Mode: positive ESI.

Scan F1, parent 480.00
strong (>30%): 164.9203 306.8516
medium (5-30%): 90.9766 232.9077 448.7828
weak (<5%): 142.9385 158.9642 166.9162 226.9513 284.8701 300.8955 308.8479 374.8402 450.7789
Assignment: Reads as inorganic or metal-containing ion. Retention time: 1.5 min.

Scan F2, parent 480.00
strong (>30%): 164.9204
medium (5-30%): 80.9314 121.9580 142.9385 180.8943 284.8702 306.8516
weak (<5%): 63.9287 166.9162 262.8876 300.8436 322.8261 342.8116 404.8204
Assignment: Reads as inorganic or metal-containing ion. Retention time: 1.4 min.

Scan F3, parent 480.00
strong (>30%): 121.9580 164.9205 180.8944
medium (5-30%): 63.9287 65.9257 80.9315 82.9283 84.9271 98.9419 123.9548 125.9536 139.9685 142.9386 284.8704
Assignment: Reads as inorganic or metal-containing ion. Retention time: 1.4 min.

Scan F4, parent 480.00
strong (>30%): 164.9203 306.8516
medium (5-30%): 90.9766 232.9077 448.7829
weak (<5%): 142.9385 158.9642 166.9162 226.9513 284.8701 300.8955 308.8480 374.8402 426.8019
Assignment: Reads as inorganic or metal-containing ion. Retention time: 1.5 min.

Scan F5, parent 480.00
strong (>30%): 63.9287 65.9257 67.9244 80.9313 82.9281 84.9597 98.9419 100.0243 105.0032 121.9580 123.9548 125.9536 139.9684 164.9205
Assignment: Reads as inorganic or metal-containing ion. Retention time: 1.4 min.

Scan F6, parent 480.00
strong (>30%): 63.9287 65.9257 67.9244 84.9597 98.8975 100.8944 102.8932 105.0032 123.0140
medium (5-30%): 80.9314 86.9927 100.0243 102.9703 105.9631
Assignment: Reads as inorganic or metal-containing ion. Retention time: 1.4 min.

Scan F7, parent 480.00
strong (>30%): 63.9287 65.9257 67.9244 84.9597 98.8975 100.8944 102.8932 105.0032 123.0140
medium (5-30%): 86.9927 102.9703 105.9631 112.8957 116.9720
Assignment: Reads as inorganic or metal-containing ion. Retention time: 1.4 min.

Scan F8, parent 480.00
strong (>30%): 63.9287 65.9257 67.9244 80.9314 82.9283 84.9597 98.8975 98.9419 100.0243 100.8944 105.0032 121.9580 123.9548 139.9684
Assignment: Reads as inorganic or metal-containing ion. Retention time: 1.4 min.

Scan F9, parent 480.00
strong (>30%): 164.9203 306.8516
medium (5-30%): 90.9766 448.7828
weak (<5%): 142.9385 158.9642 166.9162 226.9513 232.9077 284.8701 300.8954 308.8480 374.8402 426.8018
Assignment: Reads as inorganic or metal-containing ion. Retention time: 1.5 min.

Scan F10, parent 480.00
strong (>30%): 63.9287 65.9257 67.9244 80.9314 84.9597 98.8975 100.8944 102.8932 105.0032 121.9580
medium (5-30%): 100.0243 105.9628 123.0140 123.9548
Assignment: Reads as inorganic or metal-containing ion. Retention time: 1.4 min.

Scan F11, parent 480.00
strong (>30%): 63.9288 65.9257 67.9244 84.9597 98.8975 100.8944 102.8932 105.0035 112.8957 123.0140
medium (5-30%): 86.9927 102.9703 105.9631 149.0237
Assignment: Reads as inorganic or metal-containing ion. Retention time: 1.4 min.

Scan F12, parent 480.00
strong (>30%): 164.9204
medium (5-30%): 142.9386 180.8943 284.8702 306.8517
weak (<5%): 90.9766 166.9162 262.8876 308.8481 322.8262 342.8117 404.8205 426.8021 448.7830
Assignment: Reads as inorganic or metal-containing ion. Retention time: 1.4 min.

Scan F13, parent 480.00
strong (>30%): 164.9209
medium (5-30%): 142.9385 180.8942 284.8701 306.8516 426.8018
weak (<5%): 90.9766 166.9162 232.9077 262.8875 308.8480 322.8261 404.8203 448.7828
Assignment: Reads as inorganic or metal-containing ion. Retention time: 1.4 min.

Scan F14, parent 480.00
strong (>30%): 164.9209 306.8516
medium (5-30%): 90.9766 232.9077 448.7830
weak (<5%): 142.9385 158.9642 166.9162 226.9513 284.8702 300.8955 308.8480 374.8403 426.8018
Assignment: Reads as inorganic or metal-containing ion. Retention time: 1.5 min.

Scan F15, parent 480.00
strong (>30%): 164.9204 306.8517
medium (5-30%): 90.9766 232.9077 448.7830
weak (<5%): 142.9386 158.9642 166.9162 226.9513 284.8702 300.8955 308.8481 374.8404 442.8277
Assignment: Reads as inorganic or metal-containing ion. Retention time: 1.5 min.

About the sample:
Run details: run type: blank; method: pre-defined method, reversed-phase LC-HRMS
Keywords: Network
